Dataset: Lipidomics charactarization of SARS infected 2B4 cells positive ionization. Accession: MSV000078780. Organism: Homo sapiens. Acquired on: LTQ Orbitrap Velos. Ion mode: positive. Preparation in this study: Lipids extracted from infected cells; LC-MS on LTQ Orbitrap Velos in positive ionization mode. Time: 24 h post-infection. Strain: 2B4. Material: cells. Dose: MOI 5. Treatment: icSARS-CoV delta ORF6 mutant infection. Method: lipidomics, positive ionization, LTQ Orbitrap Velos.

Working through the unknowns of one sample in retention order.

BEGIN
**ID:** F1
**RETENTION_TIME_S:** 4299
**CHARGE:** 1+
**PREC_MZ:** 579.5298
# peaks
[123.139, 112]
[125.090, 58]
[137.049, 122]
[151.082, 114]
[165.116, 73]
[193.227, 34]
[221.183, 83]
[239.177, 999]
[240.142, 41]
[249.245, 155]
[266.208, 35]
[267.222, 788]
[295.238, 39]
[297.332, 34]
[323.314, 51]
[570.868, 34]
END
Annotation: Composition C37H71O4+; not identified further. A better scan would help confirm this.

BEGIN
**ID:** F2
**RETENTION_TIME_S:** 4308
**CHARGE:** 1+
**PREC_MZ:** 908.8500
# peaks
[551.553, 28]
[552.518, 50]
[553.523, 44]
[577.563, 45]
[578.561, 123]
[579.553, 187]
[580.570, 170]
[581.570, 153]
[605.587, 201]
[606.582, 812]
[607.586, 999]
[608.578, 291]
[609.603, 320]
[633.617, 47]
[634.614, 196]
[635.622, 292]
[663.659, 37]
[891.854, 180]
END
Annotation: Best ion formula, uncertain: C57H112NO6+. The selected precursor is its M+2 isotope peak.

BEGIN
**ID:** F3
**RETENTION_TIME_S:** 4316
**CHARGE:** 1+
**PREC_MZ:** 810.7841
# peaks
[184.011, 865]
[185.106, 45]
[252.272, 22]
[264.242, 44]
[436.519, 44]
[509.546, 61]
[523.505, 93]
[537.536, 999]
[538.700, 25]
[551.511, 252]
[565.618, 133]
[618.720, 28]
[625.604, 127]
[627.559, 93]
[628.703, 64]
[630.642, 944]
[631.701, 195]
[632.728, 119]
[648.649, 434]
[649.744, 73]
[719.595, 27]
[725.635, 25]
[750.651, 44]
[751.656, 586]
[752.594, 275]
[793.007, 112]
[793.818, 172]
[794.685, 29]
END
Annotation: Best ion formula, uncertain: C51H104NO5+. A better scan would help confirm this.

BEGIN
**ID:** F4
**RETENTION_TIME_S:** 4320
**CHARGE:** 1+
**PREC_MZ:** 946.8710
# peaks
[535.614, 20]
[549.517, 124]
[563.514, 365]
[577.551, 531] C38H73O3+
[589.539, 27]
[591.556, 330]
[603.620, 45]
[605.582, 329] C40H77O3+
[617.604, 133]
[619.572, 302]
[631.652, 94]
[633.685, 347] C44H89O+
[645.595, 477]
[647.631, 999] C43H83O3+
[659.618, 204] C43H81NO3+•
[661.649, 311]
[662.527, 25]
[673.632, 699] C44H83NO3+•
[675.748, 114]
[687.671, 103]
[701.698, 61]
[911.964, 38]
[929.884, 570]
[946.873, 692] C60H116NO6+ (precursor)
END
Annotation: Best ion formula, uncertain: C60H116NO6+. Class: Glycerolipids.

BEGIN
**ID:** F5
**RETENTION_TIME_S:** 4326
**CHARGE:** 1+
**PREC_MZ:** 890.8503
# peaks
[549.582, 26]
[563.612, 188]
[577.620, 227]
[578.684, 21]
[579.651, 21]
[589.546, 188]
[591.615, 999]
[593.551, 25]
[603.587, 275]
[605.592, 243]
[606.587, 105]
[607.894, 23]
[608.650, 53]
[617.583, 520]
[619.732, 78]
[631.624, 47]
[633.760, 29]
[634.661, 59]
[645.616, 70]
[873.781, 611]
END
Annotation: Best ion formula, uncertain: C57H112NO5+. A better scan would help confirm this.

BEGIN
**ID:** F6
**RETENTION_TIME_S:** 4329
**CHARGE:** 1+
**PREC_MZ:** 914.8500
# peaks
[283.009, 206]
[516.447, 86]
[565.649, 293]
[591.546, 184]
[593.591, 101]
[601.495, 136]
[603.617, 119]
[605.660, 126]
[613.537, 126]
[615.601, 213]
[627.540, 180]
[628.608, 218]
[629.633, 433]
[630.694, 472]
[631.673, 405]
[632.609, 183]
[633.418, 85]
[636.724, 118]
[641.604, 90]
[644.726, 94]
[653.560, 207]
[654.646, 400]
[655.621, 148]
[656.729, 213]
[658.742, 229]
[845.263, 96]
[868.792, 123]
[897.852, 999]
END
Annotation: Best ion formula, uncertain: C59H112NO5+. Another ion of the same compound would help confirm this.

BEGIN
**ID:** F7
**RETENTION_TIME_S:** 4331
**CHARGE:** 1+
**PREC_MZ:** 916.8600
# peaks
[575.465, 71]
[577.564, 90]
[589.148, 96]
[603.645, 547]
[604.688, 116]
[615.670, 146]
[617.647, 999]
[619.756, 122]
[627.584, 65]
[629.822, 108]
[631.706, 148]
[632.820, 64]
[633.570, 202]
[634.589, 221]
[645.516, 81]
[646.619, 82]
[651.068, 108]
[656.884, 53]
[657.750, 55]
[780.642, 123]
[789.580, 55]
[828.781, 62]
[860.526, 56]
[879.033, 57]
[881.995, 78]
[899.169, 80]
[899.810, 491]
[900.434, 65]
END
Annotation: Best ion formula, uncertain: C59H114NO5+. A better scan would help confirm this.

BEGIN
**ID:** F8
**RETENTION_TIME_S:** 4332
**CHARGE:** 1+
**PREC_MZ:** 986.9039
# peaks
[575.640, 32]
[577.655, 26]
[603.559, 580]
[604.271, 22]
[631.592, 74]
[659.615, 94] C40H83O6+
[687.659, 999] C46H87O3+
[688.329, 28]
[713.703, 29]
[715.705, 34]
[969.938, 319]
END
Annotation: Best ion formula, uncertain: C63H120NO6+.

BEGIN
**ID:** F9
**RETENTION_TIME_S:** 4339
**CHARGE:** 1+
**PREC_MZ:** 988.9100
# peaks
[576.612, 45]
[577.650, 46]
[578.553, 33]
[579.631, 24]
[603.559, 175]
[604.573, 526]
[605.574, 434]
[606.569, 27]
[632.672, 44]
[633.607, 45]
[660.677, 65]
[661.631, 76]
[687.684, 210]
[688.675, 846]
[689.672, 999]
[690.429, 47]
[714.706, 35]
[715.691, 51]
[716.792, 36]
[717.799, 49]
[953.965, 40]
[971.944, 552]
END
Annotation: Best ion formula, uncertain: C63H120NO6+. The selected precursor is its M+2 isotope peak.

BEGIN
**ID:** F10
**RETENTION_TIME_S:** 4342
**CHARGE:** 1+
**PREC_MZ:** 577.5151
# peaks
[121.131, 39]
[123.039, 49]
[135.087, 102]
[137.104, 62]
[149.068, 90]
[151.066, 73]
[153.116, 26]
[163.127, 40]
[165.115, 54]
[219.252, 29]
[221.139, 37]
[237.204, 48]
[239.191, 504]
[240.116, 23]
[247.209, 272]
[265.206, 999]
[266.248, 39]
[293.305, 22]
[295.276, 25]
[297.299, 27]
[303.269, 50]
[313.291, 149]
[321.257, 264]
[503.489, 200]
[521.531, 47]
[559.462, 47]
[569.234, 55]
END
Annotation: Composition C37H69O4+; not identified further. A better scan would help confirm this.

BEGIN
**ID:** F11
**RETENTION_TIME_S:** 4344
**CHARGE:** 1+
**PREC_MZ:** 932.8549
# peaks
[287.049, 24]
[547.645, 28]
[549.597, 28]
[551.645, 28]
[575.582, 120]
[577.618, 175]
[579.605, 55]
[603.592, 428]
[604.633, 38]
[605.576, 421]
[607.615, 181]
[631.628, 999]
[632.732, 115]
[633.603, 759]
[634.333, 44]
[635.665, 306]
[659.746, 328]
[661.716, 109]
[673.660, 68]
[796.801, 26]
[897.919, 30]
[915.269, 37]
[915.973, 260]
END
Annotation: Best ion formula, uncertain: C59H114NO6+.

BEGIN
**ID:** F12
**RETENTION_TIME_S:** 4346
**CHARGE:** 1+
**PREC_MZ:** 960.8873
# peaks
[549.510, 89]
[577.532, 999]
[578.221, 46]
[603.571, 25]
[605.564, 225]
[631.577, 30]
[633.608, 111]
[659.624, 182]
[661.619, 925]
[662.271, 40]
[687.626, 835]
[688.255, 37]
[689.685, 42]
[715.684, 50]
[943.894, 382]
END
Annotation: Composition C61H118NO6+; not identified further.

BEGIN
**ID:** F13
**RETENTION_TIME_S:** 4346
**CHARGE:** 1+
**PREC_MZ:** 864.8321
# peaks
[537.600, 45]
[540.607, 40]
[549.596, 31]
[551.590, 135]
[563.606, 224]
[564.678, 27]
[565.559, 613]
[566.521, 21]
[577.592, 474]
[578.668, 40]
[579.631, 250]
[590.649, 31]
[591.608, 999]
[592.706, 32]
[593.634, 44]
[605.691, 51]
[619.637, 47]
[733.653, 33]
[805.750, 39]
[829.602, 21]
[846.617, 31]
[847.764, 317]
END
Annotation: Best ion formula, uncertain: C55H110NO5+.

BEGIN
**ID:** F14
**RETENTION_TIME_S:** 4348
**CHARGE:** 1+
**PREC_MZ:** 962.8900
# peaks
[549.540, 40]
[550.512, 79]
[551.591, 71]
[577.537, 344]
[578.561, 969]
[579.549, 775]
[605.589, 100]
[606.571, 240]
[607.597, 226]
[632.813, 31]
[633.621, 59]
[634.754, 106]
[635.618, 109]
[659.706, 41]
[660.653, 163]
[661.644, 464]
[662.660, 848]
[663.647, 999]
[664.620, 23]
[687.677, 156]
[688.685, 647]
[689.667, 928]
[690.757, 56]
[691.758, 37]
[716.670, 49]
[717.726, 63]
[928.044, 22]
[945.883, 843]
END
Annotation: Best ion formula, uncertain: C61H118NO6+. The selected precursor is its M+2 isotope peak.

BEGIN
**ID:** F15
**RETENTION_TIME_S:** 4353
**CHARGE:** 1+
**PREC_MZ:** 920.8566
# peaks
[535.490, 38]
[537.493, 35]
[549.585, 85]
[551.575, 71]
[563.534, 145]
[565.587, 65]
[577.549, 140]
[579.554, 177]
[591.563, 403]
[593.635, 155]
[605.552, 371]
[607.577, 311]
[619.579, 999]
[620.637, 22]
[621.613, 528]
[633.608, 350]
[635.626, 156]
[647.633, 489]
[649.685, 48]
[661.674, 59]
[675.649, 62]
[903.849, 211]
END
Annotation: Composition C58H114NO6+; not identified further.

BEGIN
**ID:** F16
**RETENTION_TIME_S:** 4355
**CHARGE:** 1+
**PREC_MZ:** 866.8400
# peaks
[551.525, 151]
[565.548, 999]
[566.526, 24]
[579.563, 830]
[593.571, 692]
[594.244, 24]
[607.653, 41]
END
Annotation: Best ion formula, uncertain: C55H110NO5+. The selected precursor is its M+2 isotope peak.

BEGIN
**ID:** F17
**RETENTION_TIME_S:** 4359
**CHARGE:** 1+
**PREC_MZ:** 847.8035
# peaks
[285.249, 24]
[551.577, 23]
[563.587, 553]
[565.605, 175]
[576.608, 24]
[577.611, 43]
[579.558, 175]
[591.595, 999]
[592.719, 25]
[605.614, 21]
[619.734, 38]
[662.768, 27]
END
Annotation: Best ion formula, uncertain: C55H107O5+. A better scan would help confirm this.

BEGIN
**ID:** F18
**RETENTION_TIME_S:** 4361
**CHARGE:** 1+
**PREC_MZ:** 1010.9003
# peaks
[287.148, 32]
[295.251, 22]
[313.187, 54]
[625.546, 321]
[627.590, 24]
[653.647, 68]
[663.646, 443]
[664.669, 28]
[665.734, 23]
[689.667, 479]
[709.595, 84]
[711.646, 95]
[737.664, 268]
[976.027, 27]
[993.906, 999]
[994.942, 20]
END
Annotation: Best ion formula, uncertain: C65H120NO6+. A better scan would help confirm this.

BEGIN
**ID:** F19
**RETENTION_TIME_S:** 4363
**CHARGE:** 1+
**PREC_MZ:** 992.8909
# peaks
[598.475, 58]
[624.593, 44]
[625.632, 108]
[626.612, 90]
[627.678, 27]
[628.592, 32]
[647.704, 999] C45H91O+
[649.144, 27]
[652.817, 23]
[654.736, 29]
[684.680, 29]
[686.777, 23]
[687.636, 26]
[690.766, 30]
[691.655, 35]
[693.744, 42] C47H97O2+
[705.734, 24]
[707.678, 49]
[708.723, 87]
[709.703, 157] C46H93O4+
[710.639, 179] C47H84NO3+
[711.782, 26]
[712.683, 55]
[719.768, 38]
[735.701, 31]
[736.805, 96]
[975.029, 46]
[975.928, 513]
END
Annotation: Best ion formula, uncertain: C65H118NO5+.
